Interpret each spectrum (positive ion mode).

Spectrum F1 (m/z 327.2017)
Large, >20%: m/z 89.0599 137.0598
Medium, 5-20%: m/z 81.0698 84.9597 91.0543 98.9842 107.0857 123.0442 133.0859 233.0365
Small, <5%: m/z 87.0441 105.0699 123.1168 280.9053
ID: [M+H]+ of C14H30O8; best candidate, uncertain: heptaethylene glycol, OCCOCCOCCOCCOCCOCCOCCO. Confidence 0.66. Energy setting: 40.
Chance of each structure for C14H30O8 [M+H]+: heptaethylene glycol, OCCOCCOCCOCCOCCOCCOCCO 66%; not listed 34%
Peaks: 137.0598 C8H9O2+; 133.0859 C6H13O3+; 123.1168 C9H15+; 123.0442 C7H7O2+; 107.0857 C8H11+; 105.0699 C8H9+; 91.0543 C7H7+; 89.0599 C4H9O2+; 87.0441 C4H7O2+; 81.0698 C6H9+

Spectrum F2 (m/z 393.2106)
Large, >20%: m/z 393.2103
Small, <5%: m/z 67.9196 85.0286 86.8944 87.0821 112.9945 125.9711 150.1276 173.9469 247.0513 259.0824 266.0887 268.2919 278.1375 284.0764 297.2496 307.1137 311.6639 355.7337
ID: Ion formula C16H34NaO9+; adduct and structure open. Another ion of the same compound would help confirm this. Energy setting: 40.

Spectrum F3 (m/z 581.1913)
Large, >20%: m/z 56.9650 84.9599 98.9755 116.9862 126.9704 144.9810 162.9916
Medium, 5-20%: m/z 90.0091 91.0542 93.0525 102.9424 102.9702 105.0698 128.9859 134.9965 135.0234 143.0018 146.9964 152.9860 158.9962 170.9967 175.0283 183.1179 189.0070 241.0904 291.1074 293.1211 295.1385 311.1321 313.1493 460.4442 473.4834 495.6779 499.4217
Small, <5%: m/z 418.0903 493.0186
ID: Fragments with one fitting formula: 105.0698 C8H9+, 91.0542 C7H7+. Energy setting: 80.

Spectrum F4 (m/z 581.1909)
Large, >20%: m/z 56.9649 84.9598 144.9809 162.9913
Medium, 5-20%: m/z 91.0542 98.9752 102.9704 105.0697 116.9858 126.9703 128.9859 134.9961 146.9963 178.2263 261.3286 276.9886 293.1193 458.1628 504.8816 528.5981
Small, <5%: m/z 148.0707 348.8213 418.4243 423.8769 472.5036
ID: Fragments with one fitting formula: 105.0697 C8H9+, 91.0542 C7H7+. Energy setting: 80.

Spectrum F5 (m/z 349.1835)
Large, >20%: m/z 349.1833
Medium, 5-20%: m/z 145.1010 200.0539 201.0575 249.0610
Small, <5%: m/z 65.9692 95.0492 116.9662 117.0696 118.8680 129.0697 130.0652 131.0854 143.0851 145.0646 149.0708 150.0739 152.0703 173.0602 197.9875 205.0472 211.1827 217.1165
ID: Ion formula C14H30NaO8+; adduct and structure open. Another ion of the same compound would help confirm this. Energy setting: 40.

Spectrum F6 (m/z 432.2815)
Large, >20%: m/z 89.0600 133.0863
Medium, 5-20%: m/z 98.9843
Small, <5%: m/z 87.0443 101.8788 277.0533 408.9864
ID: Likely Nonaethylene glycol, OCCOCCOCCOCCOCCOCCOCCOCCOCCO (C18H38O10, [M+NH4]+). This scan alone may not settle the call. Confidence 0.81. Energy setting: 40.
Chance of each structure for C18H38O10 [M+NH4]+: Nonaethylene glycol, OCCOCCOCCOCCOCCOCCOCCOCCOCCO 81%; not listed 19%
Peaks: 133.0863 C6H13O3+ (piece *CCOCCOCCO); 89.0600 C4H9O2+ (piece *CCOCCO); 87.0443 C4H7O2+

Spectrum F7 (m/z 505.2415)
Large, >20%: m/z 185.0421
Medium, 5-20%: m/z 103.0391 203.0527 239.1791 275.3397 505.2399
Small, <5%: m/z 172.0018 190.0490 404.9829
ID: Ion formula probably C25H38NaO9+. Confidence 0.61. Energy setting: 50.
Peaks: 505.2399 precursor; 239.1791 C18H23+; 203.0527 C6H12NaO6+; 185.0421 C6H10NaO5+; 103.0391 C4H7O3+

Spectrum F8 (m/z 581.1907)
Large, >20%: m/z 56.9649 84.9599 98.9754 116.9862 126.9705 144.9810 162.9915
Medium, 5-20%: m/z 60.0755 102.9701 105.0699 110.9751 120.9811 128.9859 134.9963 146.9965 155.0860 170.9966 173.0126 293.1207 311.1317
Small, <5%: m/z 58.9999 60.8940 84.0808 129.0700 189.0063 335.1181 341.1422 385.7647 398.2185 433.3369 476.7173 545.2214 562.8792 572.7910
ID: Fragments with one fitting formula: 155.0860 C12H11+, 105.0699 C8H9+. Energy setting: 80.

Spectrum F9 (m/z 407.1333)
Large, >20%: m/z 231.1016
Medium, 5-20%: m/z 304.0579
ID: Ion formula probably C20H23O9+. Confidence 0.59. Energy setting: 40.
Chance of each structure for C20H22O9 [M+H]+: O=C(O)C1OC(Oc2ccc3c4c(c(=O)oc3c2)CCCCC4)C(O)C(O)C1O 31%; not listed 69%
Peaks: 231.1016 C14H15O3+

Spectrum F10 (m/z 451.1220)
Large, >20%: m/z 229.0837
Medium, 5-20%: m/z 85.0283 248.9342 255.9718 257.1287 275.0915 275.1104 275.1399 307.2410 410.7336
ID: Ion formula probably C19H24NaO11+. This scan alone may not settle the call. Confidence 0.80. Energy setting: 50.
Peaks: 275.0915 C15H15O5+; 229.0837 C12H14NaO3+; 85.0283 C4H5O2+

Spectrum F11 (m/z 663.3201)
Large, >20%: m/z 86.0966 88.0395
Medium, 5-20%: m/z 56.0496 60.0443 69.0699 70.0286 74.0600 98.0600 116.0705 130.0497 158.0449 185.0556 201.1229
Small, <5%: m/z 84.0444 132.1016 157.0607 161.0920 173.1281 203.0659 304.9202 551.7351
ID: Ion C27H47N6O13+, likely [M+H]+ of C27H46N6O13; structure open. Confidence 0.89. Energy setting: 60.
Peaks: 203.0659 C7H11N2O5+; 201.1229 C9H17N2O3+; 185.0556 C7H9N2O4+; 173.1281 C8H17N2O2+; 161.0920 C6H13N2O3+; 158.0449 C6H8NO4+; 157.0607 C6H9N2O3+; 132.1016 C6H14NO2+; 130.0497 C5H8NO3+; 116.0705 C5H10NO2+; 98.0600 C5H8NO+; 88.0395 C3H6NO2+; 86.0966 C5H12N+; 84.0444 C4H6NO+; 74.0600 C3H8NO+; 70.0286 C3H4NO+; 69.0699 C5H9+; 60.0443 C2H6NO+; 56.0496 C3H6N+

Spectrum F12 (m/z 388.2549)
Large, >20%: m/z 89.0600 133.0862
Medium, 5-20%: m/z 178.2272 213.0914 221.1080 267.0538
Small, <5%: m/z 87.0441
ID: Likely Octaethylene glycol, OCCOCCOCCOCCOCCOCCOCCOCCO (C16H34O9, [M+NH4]+). Class: Organooxygen compounds. Confidence 0.85. Energy setting: 40.
Chance of each structure for C16H34O9 [M+NH4]+: Octaethylene glycol, OCCOCCOCCOCCOCCOCCOCCOCCO 85%; not listed 15%
Peaks: 133.0862 C6H13O3+ (piece *CCOCCOCCO); 89.0600 C4H9O2+ (piece *CCOCCO); 87.0441 C4H7O2+

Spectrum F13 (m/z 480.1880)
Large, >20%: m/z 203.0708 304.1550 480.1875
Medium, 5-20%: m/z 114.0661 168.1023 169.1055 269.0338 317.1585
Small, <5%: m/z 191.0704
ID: Ion C23H31N2O7S+, likely [M+H]+ of C23H30N2O7S; structure open. Class: Carboxylic acids and derivatives. What was isolated is the M+1 isotope of that ion. Confidence 0.90. Energy setting: 25.

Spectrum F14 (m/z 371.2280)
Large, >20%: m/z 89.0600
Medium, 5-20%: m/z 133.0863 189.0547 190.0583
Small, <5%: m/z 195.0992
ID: Ion formula probably C16H35O9+. This scan alone may not settle the call. Confidence 0.79. Energy setting: 40.
Peaks: 133.0863 C6H13O3+; 89.0600 C4H9O2+

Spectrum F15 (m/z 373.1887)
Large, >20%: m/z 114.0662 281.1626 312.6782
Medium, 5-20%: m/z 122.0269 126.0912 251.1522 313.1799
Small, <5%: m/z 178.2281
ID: Fragments with one fitting formula: 126.0912 C7H12NO+, 114.0662 C4H8N3O+. Energy setting: 20.

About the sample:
Study organism: Homo sapiens
Dataset: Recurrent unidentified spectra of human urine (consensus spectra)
